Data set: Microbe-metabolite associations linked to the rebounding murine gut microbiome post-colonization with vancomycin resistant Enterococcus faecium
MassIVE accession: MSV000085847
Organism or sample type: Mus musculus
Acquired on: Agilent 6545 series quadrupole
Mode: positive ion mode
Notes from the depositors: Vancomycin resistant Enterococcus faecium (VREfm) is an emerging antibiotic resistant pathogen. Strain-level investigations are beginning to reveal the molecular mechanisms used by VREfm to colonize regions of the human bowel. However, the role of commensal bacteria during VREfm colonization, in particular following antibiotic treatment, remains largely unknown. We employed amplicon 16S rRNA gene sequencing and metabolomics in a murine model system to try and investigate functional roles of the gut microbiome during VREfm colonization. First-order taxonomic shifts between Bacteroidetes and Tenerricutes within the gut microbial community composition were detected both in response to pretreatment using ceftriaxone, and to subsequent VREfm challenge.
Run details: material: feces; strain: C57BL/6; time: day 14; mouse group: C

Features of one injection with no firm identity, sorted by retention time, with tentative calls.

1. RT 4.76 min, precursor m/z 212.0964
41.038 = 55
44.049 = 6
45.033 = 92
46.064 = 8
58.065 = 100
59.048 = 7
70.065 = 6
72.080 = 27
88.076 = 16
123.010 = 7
[M]+ of C7H18NO4S, probably C[N+](C)(CCO)CCCS(=O)(=O)[O-]. Estimated probability 0.81.
Assigned peaks: m/z 41.038 C3H5+ (loss of C4H13NO4S); m/z 44.049 C2H6N+ (loss of C5H12O4S); m/z 45.033 C2H5O+ (loss of C5H13NO3S); m/z 46.064 C2H8N+ (loss of C5H10O4S); m/z 58.065 C3H8N+ dimethyliminium; m/z 59.048 C3H7O+ (loss of C4H11NO3S); m/z 70.065 C4H8N+ (loss of C3H10O4S); m/z 72.080 C4H10N+ (loss of C3H8O4S); m/z 88.076 C4H10NO+ (loss of C3H8O3S); m/z 123.010 C3H7O3S+ (loss of C4H11NO)
Chance of each structure for C7H17NO4S [M]+: C[N+](C)(CCO)CCCS(=O)(=O)[O-]: 0.81; none of these: 0.19

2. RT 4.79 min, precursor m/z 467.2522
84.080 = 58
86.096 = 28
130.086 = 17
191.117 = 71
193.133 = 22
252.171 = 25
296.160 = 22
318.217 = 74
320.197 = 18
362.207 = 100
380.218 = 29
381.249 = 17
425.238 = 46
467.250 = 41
Tentative composition C22H35N4O7+. Estimated probability 0.66.
Assigned peaks: m/z 84.080 C5H10N+; m/z 86.096 C5H12N+; m/z 130.086 C6H12NO2+; m/z 191.117 C11H15N2O+; m/z 193.133 C11H17N2O+; m/z 252.171 C13H22N3O2+; m/z 296.160 C14H22N3O4+ (loss of C8H13NO3); m/z 318.217 C18H28N3O2+ (loss of C4H7NO5); m/z 320.197 C17H26N3O3+ (loss of C5H9NO4); m/z 362.207 C19H28N3O4+ (loss of C3H7NO3); m/z 380.218 C19H30N3O5+ (loss of C3H5NO2); m/z 381.249 C19H33N4O4+ (loss of C3H2O3); m/z 425.238 C20H33N4O6+ (loss of C2H2O); m/z 467.250 precursor
Chance of each structure for C22H34N4O7 [M+H]+: CC(=O)NC(CCCCN=c1ccn(CCCCC(NC(C)=O)C(=O)O)c(C)c1O)C(=O)O: 0.11; none of these: 0.89

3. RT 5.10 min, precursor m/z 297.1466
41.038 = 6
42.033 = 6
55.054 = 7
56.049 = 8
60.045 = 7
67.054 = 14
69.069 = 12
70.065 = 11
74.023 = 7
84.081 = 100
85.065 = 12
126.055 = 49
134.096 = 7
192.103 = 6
C14H21N2O5+; most likely C14H20N2O5 as [M+H]+. No structure assigned. Class: Carboxylic acids and derivatives. This scan alone may not settle the call. Estimated probability 0.88.
Assigned peaks: m/z 41.038 C3H5+; m/z 42.033 C2H4N+; m/z 55.054 C4H7+; m/z 56.049 C3H6N+; m/z 60.045 C2H6NO+; m/z 67.054 C5H7+; m/z 69.069 C5H9+; m/z 70.065 C4H8N+; m/z 74.023 C2H4NO2+; m/z 84.081 C5H10N+; m/z 85.065 C5H9O+; m/z 126.055 C6H8NO2+ (loss of C8H13NO3); m/z 134.096 C9H12N+ (loss of C5H9NO5); m/z 192.103 C11H14NO2+ (loss of C3H7NO3)
Chance of each structure for C14H20N2O5 [M+H]+: CC(=O)NC(CCCCn1cc(O)c(=O)cc1C)C(=O)O (in silico): 0.06; CC(=O)NC(CCCCn1ccc(=O)c(O)c1C)C(=O)O (in silico): 0.04; CC(=O)NC(CCCCNCC(=O)c1ccco1)C(=O)O (in silico): 0.03; none of these: 0.87
